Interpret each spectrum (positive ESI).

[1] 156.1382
{156.138, 100} "C9H18NO+ precursor"
{72.081, 37} "C4H10N+ loss of C5H8O"
{115.964, 18}
{70.065, 11} "C4H8N+ loss of C5H10O"
{98.097, 10} "C6H12N+ loss of C3H6O"
{83.086, 9} "C6H11+ loss of C3H7NO"
What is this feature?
Ion C9H18NO+, likely [M+H]+ of C9H17NO; structure open. Elutes at 11.4 min.

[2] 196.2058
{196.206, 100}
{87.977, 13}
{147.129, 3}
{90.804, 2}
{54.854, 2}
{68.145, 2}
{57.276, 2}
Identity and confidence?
Ion formula C13H26N+; adduct and structure open. A better scan would help confirm this. Elutes at 11.7 min.

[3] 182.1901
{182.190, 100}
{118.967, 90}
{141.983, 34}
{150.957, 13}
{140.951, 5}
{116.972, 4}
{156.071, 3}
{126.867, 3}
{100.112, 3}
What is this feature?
Ion formula C12H24N+; adduct and structure open. Some main peaks are unassigned, so the spectrum may be mixed. Elutes at 11.7 min.

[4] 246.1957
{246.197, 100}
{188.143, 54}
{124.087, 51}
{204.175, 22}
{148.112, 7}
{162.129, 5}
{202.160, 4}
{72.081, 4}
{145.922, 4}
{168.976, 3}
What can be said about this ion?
Formula candidates: C15H24N3+ (81% of fragment height). Assuming C15H24N3+: fragment formulas: 204.175 C14H22N+, 202.160 C14H20N+, 188.143 C13H18N+, 162.129 C11H16N+, 148.112 C10H14N+, 124.087 C6H10N3+, 72.081 C4H10N+. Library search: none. Elutes at 11.8 min.

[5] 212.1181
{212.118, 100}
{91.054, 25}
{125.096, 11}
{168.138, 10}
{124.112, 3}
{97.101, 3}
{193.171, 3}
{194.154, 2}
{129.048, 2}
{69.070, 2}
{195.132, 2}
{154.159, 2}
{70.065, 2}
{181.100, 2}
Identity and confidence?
No confident formula. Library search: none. Elutes at 11.8 min.

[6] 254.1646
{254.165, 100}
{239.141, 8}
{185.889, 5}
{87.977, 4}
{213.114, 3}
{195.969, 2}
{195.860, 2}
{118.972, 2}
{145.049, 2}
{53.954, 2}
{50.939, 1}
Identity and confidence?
Best ion formula, uncertain: C16H20N3+. Elutes at 11.8 min.

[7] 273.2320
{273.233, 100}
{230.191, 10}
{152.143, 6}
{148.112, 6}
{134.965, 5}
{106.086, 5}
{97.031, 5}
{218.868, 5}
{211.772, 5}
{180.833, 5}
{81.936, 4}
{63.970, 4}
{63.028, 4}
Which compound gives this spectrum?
Best ion formula, uncertain: C18H29N2+. Elutes at 11.8 min.

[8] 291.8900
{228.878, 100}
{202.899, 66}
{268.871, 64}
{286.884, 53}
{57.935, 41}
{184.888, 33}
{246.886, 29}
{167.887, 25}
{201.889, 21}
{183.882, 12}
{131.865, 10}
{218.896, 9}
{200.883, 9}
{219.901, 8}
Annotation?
Likely inorganic or metal-containing ion. Elutes at 11.9 min.

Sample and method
Species: Rattus
Instrument: Q Exactive
Preparation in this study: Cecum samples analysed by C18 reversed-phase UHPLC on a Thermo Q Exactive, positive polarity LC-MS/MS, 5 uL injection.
Run type: standard
Material: standard mix
Method: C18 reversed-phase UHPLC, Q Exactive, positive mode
Study: SEED - Rat Cecum
Tags: SEED, CMI, rat, cecum
Repository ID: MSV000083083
